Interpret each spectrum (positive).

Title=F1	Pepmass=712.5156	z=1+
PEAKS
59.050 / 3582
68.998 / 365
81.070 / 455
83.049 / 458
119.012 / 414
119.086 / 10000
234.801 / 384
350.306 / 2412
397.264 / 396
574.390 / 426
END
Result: By mass alone: 119.086 C9H11+, 59.050 C3H7O+. Observed at 9.9 min.

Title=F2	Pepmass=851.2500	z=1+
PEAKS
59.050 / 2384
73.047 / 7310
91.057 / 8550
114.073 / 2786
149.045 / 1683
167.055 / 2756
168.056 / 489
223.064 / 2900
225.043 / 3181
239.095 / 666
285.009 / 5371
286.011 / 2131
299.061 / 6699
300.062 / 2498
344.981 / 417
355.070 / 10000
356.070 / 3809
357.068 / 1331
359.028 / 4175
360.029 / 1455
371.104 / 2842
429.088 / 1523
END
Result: Reads as siloxane background ion. Estimated probability 0.95. Observed at 9.9 min.

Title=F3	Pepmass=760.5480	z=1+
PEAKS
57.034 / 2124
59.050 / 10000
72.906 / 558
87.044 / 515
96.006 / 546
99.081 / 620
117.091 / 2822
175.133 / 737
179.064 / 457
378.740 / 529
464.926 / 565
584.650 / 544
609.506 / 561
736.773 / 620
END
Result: By mass alone: 117.091 C6H13O2+, 99.081 C6H11O+, 87.044 C4H7O2+, 59.050 C3H7O+, 57.034 C3H5O+. Observed at 9.8 min.

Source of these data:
Organism or sample type: Mus musculus
MS platform: Q Exactive
Preparation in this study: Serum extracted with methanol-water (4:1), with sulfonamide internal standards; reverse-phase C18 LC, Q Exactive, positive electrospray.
Health: healthy
Extract: methanol-water (4:1)
Material: serum
Strain: C57BL/6N
Method: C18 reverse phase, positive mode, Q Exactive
Treatment: control (no sleep deprivation)
Data set: ONR Primary - plasma
MassIVE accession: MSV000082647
